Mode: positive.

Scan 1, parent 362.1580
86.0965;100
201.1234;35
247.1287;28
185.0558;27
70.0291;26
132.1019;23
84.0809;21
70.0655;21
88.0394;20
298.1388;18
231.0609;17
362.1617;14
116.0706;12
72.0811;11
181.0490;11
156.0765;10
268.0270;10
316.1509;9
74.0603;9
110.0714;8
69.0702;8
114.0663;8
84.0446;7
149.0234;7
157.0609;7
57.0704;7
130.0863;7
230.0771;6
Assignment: By mass alone: 116.0706 C5H10NO2+, 88.0394 C3H6NO2+, 86.0965 C5H12N+, 84.0809 C5H10N+, 84.0446 C4H6NO+, 74.0603 C3H8NO+, 72.0811 C4H10N+, 70.0655 C4H8N+, 70.0291 C3H4NO+, 69.0702 C5H9+, 57.0704 C4H9+. Often a marker: 86.0965 (leucine or isoleucine immonium), 84.0809 (lysine or pipecolate immonium), 70.0655 (proline immonium); isomers are possible. Tentative formulas, best first: C14H24N3O8+ (score 0.15, explains 96%). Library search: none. Retention time: 1.1 min.

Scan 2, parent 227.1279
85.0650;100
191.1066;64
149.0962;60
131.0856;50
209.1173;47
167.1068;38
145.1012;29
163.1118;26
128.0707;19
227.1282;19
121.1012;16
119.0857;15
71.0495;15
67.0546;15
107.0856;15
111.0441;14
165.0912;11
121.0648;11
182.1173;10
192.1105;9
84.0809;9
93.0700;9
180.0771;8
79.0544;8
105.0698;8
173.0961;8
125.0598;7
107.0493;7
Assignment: Likely 12-hydroxyjasmonic acid, O=C(O)CC1CCC(=O)C1CC=CCCO (C12H18O4, [M+H]+). Likely class: Fatty Acyls. Retention time: 1.8 min.
Candidates for C12H18O4 [M+H]+, with the chance of each: 12-hydroxyjasmonic acid, O=C(O)CC1CCC(=O)C1CC=CCCO: 86% | 5-[2-(5-acetyloxolan-2-yl)ethyl]oxolan-2-one, CC(=O)C1CCC(CCC2CCC(=O)O2)O1: 3% | something else: 11%
Peak assignments: 227.1282 C12H19O4+ precursor | 209.1173 C12H17O3+ (loss of H2O) | 191.1066 C12H15O2+ (loss of 2 H2O) | 173.0961 C12H13O+ (loss of 3 H2O) | 167.1068 C10H15O2+ (*C1CCC(=O)C1CC=CCCO) | 165.0912 C10H13O2+ (loss of C2H6O2) | 163.1118 C11H15O+ (loss of CH2O2 + H2O) | 149.0962 C10H13O+ (loss of C2H6O3) | 145.1012 C11H13+ (loss of CH6O4) | 131.0856 C10H11+ (loss of C2H8O4) | 125.0598 C7H9O2+ (loss of C5H10O2) | 121.0648 C8H9O+ (loss of C4H10O3) | 119.0857 C9H11+ (loss of C3H8O4) | 111.0441 C6H7O2+ (loss of C6H12O2) | 107.0856 C8H11+ (loss of C4H8O4) | 107.0493 C7H7O+ (loss of C5H12O3) | 105.0698 C8H9+ (loss of C4H10O4) | 93.0700 C7H9+ (loss of C5H10O4) | 85.0650 C5H9O+ (*CC=CCCO) | 79.0544 C6H7+ (loss of C6H12O4) | 71.0495 C4H7O+ (*C=CCCO) | 67.0546 C5H7+ (loss of C7H12O4)

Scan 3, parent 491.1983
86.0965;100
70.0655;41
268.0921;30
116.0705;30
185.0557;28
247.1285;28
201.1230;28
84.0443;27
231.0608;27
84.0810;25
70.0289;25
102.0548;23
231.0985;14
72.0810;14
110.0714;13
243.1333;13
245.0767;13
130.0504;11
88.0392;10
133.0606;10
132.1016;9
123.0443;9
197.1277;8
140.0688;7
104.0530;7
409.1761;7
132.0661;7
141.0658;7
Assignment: Likely formula C19H30N4O11 ([M+H]+, ion C19H31N4O11+). A better scan would help confirm this. Retention time: 1.3 min.
Peak assignments: 268.0921 C11H14N3O5+ | 247.1285 C10H19N2O5+ | 245.0767 C9H13N2O6+ | 243.1333 C11H19N2O4+ | 231.0985 C9H15N2O5+ | 231.0608 C8H11N2O6+ | 201.1230 C9H17N2O3+ | 197.1277 C10H17N2O2+ | 185.0557 C7H9N2O4+ | 141.0658 C6H9N2O2+ | 133.0606 C4H9N2O3+ | 132.1016 C6H14NO2+ | 132.0661 C5H10NO3+ | 130.0504 C5H8NO3+ | 123.0443 C7H7O2+ | 116.0705 C5H10NO2+ | 110.0714 C5H8N3+ | 102.0548 C4H8NO2+ | 88.0392 C3H6NO2+ | 86.0965 C5H12N+ | 84.0810 C5H10N+ | 84.0443 C4H6NO+ | 72.0810 C4H10N+ | 70.0655 C4H8N+ | 70.0289 C3H4NO+

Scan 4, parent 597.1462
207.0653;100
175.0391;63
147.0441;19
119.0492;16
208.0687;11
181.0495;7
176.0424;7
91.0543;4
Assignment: Tentative composition C26H29O16+. Likely class: Organooxygen compounds. Retention time: 2.1 min.
Peak assignments: 207.0653 C11H11O4+ | 181.0495 C9H9O4+ | 175.0391 C10H7O3+ | 147.0441 C9H7O2+ | 119.0492 C8H7O+

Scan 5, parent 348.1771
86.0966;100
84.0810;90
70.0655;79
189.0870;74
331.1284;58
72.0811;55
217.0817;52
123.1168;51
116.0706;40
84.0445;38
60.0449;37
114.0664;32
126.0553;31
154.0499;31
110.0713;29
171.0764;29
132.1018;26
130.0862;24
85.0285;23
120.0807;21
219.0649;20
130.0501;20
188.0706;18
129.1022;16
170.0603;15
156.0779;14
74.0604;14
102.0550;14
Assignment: By mass alone: 130.0501 C5H8NO3+, 126.0553 C6H8NO2+, 123.1168 C9H15+, 120.0807 C8H10N+, 116.0706 C5H10NO2+, 102.0550 C4H8NO2+, 86.0966 C5H12N+, 85.0285 C4H5O2+, 84.0810 C5H10N+, 84.0445 C4H6NO+, 74.0604 C3H8NO+, 72.0811 C4H10N+, 70.0655 C4H8N+, 60.0449 C2H6NO+. Often a marker: 120.0807 (phenylalanine immonium), 86.0966 (leucine or isoleucine immonium), 84.0810 (lysine or pipecolate immonium); isomers are possible. Formula: undetermined. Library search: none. Retention time: 1.6 min.

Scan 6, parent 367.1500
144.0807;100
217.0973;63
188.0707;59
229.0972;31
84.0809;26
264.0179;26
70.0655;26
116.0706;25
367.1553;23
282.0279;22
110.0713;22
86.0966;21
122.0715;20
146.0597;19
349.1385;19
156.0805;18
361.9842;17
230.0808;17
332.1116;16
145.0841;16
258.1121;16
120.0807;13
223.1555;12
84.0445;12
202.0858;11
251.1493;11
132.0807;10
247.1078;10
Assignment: [M+H]+ of C17H22N2O7; a weak lead is 1-beta-D-Glucopyranosyl-L-tryptophan, NC(Cc1cn(C2OC(CO)C(O)C(O)C2O)c2ccccc12)C(=O)O or something close to it. Retention time: 1.0 min.
Candidates for C17H22N2O7 [M+H]+, with the chance of each: 1-beta-D-Glucopyranosyl-L-tryptophan, NC(Cc1cn(C2OC(CO)C(O)C(O)C2O)c2ccccc12)C(=O)O: 20% | Tryptophan 2-C-mannoside, NC(Cc1c(C2OC(CO)C(O)C(O)C2O)[nH]c2ccccc12)C(=O)O: 7% | something else: 73%
Peak assignments: 349.1385 C17H21N2O6+ (loss of H2O) | 332.1116 C17H18NO6+ (loss of H2O + NH3) | 258.1121 C15H16NO3+ (loss of C2H7NO4) | 247.1078 C13H15N2O3+ (loss of C4H8O4) | 230.0808 C13H12NO3+ (loss of C4H11NO4) | 229.0972 C13H13N2O2+ (loss of C4H10O5) | 223.1555 C13H21NO2+• | 217.0973 C12H13N2O2+ (loss of C5H10O5) | 202.0858 C12H12NO2+ (loss of C5H11NO5) | 188.0707 C11H10NO2+ (loss of C6H13NO5) | 156.0805 C11H10N+ | 146.0597 C9H8NO+ | 144.0807 C10H10N+ | 132.0807 C9H10N+ | 122.0715 C8H10O+• | 120.0807 C8H10N+ | 116.0706 C5H10NO2+ | 86.0966 C5H12N+ | 84.0809 C5H10N+ | 84.0445 C4H6NO+ | 70.0655 C4H8N+

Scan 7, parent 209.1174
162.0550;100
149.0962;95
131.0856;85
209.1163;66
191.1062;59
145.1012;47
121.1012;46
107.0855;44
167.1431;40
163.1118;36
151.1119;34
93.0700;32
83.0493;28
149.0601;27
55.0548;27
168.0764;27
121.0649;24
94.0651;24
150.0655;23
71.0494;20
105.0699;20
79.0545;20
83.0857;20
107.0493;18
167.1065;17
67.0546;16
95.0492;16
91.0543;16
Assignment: Neutral losses: H2O to 191.1062, CH2O2 to 163.1118, C2H4O2 to 149.0962, CH2O2 + H2O to 145.1012. By mass alone: 145.1012 C11H13+, 131.0856 C10H11+, 107.0855 C8H11+, 105.0699 C8H9+, 93.0700 C7H9+, 91.0543 C7H7+, 83.0857 C6H11+, 79.0545 C6H7+, 67.0546 C5H7+, 55.0548 C4H7+. Often a marker: 91.0543 (benzyl or tropylium); isomers are possible. Formula: undetermined. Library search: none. Retention time: 1.8 min.

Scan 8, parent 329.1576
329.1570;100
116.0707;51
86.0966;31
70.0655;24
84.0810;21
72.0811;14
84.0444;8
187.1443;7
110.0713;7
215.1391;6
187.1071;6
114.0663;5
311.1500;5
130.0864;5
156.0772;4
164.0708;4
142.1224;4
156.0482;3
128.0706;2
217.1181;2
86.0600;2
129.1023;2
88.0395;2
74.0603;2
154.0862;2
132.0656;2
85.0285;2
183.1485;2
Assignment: By mass alone: 116.0707 C5H10NO2+, 86.0966 C5H12N+, 84.0810 C5H10N+, 84.0444 C4H6NO+, 72.0811 C4H10N+, 70.0655 C4H8N+. Often a marker: 86.0966 (leucine or isoleucine immonium), 84.0810 (lysine or pipecolate immonium), 70.0655 (proline immonium); isomers are possible. Formula: undetermined. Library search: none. Retention time: 1.0 min.

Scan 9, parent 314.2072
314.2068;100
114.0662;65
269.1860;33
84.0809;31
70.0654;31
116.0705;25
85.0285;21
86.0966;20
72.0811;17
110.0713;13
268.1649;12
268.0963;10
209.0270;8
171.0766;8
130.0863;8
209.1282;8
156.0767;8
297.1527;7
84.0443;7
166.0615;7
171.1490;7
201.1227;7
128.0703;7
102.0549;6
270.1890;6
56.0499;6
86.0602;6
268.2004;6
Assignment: Likely formula C15H27N3O4 ([M+H]+, ion C15H28N3O4+). Retention time: 1.2 min.
Peak assignments: 314.2068 C15H28N3O4+ precursor | 269.1860 C14H25N2O3+ (loss of CH3NO) | 268.2004 C14H26N3O2+ (loss of CH2O2) | 268.1649 C13H22N3O3+ (loss of C2H6O) | 209.1282 C11H17N2O2+ (loss of C4H11NO2) | 201.1227 C9H17N2O3+ (loss of C6H11NO) | 171.1490 C9H19N2O+ (loss of C6H9NO3) | 171.0766 C7H11N2O3+ (loss of C8H17NO) | 166.0615 C7H8N3O2+ (loss of C8H20O2) | 156.0767 C6H10N3O2+ (loss of C9H18O2) | 130.0863 C6H12NO2+ (loss of C9H16N2O2) | 128.0703 C6H10NO2+ (loss of C9H18N2O2) | 116.0705 C5H10NO2+ (loss of C10H18N2O2) | 114.0662 C4H8N3O+ | 110.0713 C5H8N3+ | 102.0549 C4H8NO2+ | 86.0966 C5H12N+ | 86.0602 C4H8NO+ | 85.0285 C4H5O2+ | 84.0809 C5H10N+ | 84.0443 C4H6NO+ | 72.0811 C4H10N+ | 70.0654 C4H8N+ | 56.0499 C3H6N+

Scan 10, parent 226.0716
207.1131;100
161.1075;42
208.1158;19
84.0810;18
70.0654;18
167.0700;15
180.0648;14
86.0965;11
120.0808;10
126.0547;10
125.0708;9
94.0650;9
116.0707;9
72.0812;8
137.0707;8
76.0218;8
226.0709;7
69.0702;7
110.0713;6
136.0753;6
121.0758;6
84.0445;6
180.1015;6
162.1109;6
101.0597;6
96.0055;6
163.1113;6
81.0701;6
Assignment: Composition C10H12NO5+; not identified further. A better scan would help confirm this. Much of the strong signal is not assigned to this ion. Retention time: 1.0 min.

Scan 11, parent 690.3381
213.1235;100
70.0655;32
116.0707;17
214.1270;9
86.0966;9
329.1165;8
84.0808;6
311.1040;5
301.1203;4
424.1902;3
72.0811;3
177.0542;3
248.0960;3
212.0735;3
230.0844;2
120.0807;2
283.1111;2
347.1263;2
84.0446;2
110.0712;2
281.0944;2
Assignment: Likely formula C30H51N5O11S ([M+H]+, ion C30H52N5O11S+). Retention time: 2.3 min.
Candidates for C30H51N5O11S [M+H]+, with the chance of each: CSCCC(NCC(=O)C(O)C(O)C(O)CO)C(=O)NC(C)C(=O)NC(CC(C)C)C(=O)N1CCCC1C(=O)N1CCCC1C(=O)O (in silico): 20% | something else: 80%
Peak assignments: 213.1235 C10H17N2O3+ | 116.0707 C5H10NO2+ | 86.0966 C5H12N+ | 84.0808 C5H10N+ | 70.0655 C4H8N+

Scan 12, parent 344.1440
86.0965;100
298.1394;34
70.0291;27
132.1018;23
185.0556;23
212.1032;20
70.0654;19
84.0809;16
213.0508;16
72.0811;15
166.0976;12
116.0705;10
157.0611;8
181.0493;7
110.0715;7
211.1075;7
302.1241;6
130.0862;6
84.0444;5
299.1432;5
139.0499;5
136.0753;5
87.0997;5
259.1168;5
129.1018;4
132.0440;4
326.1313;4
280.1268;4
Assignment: Likely formula C14H21N3O7 ([M+H]+, ion C14H22N3O7+). A better scan would help confirm this. Retention time: 1.1 min.
Peak assignments: 302.1241 C13H20NO7+ (loss of CH2N2) | 298.1394 C13H20N3O5+ (loss of CH2O2) | 259.1168 C12H19O6+ (loss of C2H3N3O) | 213.0508 C8H9N2O5+ (loss of C6H13NO2) | 212.1032 C9H14N3O3+ (loss of C5H8O4) | 211.1075 C10H15N2O3+ (loss of C4H7NO4) | 185.0556 C7H9N2O4+ (loss of C7H13NO3) | 181.0493 C9H9O4+ (loss of C5H13N3O3) | 166.0976 C8H12N3O+ (loss of C6H10O6) | 157.0611 C6H9N2O3+ (loss of C8H13NO4) | 139.0499 C6H7N2O2+ | 136.0753 C8H10NO+ | 132.1018 C6H14NO2+ | 132.0440 C8H6NO+ | 130.0862 C6H12NO2+ | 129.1018 C6H13N2O+ | 116.0705 C5H10NO2+ | 110.0715 C5H8N3+ | 86.0965 C5H12N+ | 84.0809 C5H10N+ | 84.0444 C4H6NO+ | 72.0811 C4H10N+ | 70.0654 C4H8N+ | 70.0291 C3H4NO+

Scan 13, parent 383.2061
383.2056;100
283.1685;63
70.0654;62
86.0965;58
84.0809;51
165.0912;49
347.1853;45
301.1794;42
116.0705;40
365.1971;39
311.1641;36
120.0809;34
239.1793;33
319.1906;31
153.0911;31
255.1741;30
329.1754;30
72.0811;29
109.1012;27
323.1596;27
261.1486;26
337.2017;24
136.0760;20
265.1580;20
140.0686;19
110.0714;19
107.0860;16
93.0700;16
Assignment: Neutral losses: H2O to 365.1971, 2 H2O to 347.1853, 3 H2O to 329.1754, CH2O2 + H2O to 319.1906. By mass alone: 120.0809 C8H10N+, 116.0705 C5H10NO2+, 109.1012 C8H13+, 107.0860 C8H11+, 93.0700 C7H9+, 86.0965 C5H12N+, 84.0809 C5H10N+, 72.0811 C4H10N+, 70.0654 C4H8N+. Often a marker: 120.0809 (phenylalanine immonium), 86.0965 (leucine or isoleucine immonium), 84.0809 (lysine or pipecolate immonium); isomers are possible. Formula: undetermined. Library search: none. Retention time: 2.3 min.

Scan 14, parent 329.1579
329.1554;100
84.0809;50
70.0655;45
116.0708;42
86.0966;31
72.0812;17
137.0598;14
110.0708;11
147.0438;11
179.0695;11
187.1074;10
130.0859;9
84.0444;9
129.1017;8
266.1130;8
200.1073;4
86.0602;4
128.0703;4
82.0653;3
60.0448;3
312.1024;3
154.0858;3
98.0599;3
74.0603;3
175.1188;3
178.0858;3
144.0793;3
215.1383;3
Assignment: By mass alone: 116.0708 C5H10NO2+, 110.0708 C5H8N3+, 86.0966 C5H12N+, 86.0602 C4H8NO+, 84.0809 C5H10N+, 84.0444 C4H6NO+, 82.0653 C5H8N+, 74.0603 C3H8NO+, 72.0812 C4H10N+, 70.0655 C4H8N+, 60.0448 C2H6NO+. Often a marker: 110.0708 (histidine immonium), 86.0966 (leucine or isoleucine immonium), 84.0809 (lysine or pipecolate immonium); isomers are possible. Formula: undetermined. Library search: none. Retention time: 1.1 min.

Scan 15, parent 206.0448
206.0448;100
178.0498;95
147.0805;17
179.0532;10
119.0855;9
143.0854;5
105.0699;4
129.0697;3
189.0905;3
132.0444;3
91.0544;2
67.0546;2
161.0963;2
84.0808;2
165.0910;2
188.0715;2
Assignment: Likely xanthurenic acid, O=C(O)c1cc(O)c2cccc(O)c2n1 (C10H7NO4, [M+H]+). Retention time: 1.2 min.
Candidates for C10H7NO4 [M+H]+, with the chance of each: xanthurenic acid, O=C(O)c1cc(O)c2cccc(O)c2n1: 90% | something else: 10%
Peak assignments: 206.0448 C10H8NO4+ precursor | 178.0498 C9H8NO3+ (loss of CO)

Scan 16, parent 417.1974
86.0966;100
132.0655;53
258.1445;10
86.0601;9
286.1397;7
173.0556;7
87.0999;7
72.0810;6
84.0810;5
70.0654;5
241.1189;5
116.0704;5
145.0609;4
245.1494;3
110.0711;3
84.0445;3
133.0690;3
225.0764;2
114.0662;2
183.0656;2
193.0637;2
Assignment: Likely formula C17H28N4O8 ([M+H]+, ion C17H29N4O8+). Retention time: 1.1 min.
Peak assignments: 286.1397 C12H20N3O5+ (loss of C5H9NO3) | 258.1445 C11H20N3O4+ (loss of C6H9NO4) | 241.1189 C11H17N2O4+ (loss of C6H12N2O4) | 173.0556 C6H9N2O4+ | 145.0609 C5H9N2O3+ | 132.0655 C5H10NO3+ | 116.0704 C5H10NO2+ | 86.0966 C5H12N+ | 86.0601 C4H8NO+ | 84.0810 C5H10N+ | 72.0810 C4H10N+ | 70.0654 C4H8N+

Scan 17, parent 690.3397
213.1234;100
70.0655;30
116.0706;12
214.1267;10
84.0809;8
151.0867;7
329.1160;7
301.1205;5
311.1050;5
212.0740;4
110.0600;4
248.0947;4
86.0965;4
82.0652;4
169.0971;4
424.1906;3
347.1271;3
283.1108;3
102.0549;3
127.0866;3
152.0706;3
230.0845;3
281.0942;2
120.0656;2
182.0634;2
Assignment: Likely formula C30H51N5O11S ([M+H]+, ion C30H52N5O11S+). Retention time: 2.0 min.
Candidates for C30H51N5O11S [M+H]+, with the chance of each: CSCCC(NCC(=O)C(O)C(O)C(O)CO)C(=O)NC(C)C(=O)NC(CC(C)C)C(=O)N1CCCC1C(=O)N1CCCC1C(=O)O (in silico): 20% | something else: 80%
Peak assignments: 213.1234 C10H17N2O3+ | 212.0740 C10H14NO2S+ | 151.0867 C8H11N2O+ | 116.0706 C5H10NO2+ | 110.0600 C6H8NO+ | 84.0809 C5H10N+ | 70.0655 C4H8N+

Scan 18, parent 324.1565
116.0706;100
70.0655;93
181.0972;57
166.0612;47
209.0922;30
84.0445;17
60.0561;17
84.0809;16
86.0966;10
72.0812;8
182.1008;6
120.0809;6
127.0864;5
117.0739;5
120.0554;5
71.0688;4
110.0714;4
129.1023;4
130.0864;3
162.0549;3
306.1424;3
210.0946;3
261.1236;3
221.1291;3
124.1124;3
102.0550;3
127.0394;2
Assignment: Likely formula C15H21N3O5 ([M+H]+, ion C15H22N3O5+). A better scan would help confirm this. Retention time: 1.0 min.
Peak assignments: 209.0922 C10H13N2O3+ (loss of C5H9NO2) | 181.0972 C9H13N2O2+ (loss of C6H9NO3) | 166.0612 C7H8N3O2+ (loss of C8H14O3) | 127.0864 C6H11N2O+ (loss of C9H11NO4) | 120.0809 C8H10N+ | 120.0554 C6H6N3+ | 116.0706 C5H10NO2+ | 110.0714 C5H8N3+ | 86.0966 C5H12N+ | 84.0809 C5H10N+ | 84.0445 C4H6NO+ | 72.0812 C4H10N+ | 70.0655 C4H8N+

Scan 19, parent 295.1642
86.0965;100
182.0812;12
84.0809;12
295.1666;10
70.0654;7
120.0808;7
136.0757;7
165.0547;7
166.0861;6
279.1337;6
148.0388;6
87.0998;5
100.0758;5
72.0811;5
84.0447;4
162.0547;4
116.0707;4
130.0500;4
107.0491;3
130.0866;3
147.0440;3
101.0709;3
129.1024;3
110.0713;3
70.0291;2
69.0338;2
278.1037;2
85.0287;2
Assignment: Likely H-Leu-Tyr-OH, CC(C)CC(N)C(=O)NC(Cc1ccc(O)cc1)C(=O)O or a close isomer (C15H22N2O4, [M+H]+). Likely class: Carboxylic acids and derivatives. Retention time: 1.3 min.
Candidates for C15H22N2O4 [M+H]+, with the chance of each: H-Leu-Tyr-OH, CC(C)CC(N)C(=O)NC(Cc1ccc(O)cc1)C(=O)O: 31% | Ile-Tyr, CCC(C)C(N)C(=O)NC(Cc1ccc(O)cc1)C(=O)O: 9% | something else: 60%
Peak assignments: 295.1666 C15H23N2O4+ precursor | 279.1337 C14H19N2O4+ (loss of CH4) | 182.0812 C9H12NO3+ (loss of C6H11NO) | 166.0861 C9H12NO2+ (loss of C6H11NO2) | 165.0547 C9H9O3+ (loss of C6H14N2O) | 162.0547 C9H8NO2+ (loss of C6H15NO2) | 148.0388 C8H6NO2+ (loss of C7H17NO2) | 136.0757 C8H10NO+ (loss of C7H13NO3) | 120.0808 C8H10N+ (loss of C7H13NO4) | 100.0758 C5H10NO+ (loss of C10H13NO3) | 86.0965 C5H12N+ | 84.0809 C5H10N+ | 84.0447 C4H6NO+ | 72.0811 C4H10N+ | 70.0654 C4H8N+

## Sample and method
Organism: Mus musculus
MS platform: Q Exactive
Preparation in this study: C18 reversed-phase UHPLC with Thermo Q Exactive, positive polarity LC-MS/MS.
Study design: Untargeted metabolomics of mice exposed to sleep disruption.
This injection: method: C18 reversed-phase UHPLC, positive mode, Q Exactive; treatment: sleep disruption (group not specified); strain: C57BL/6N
Data set: ONR MouseStudy
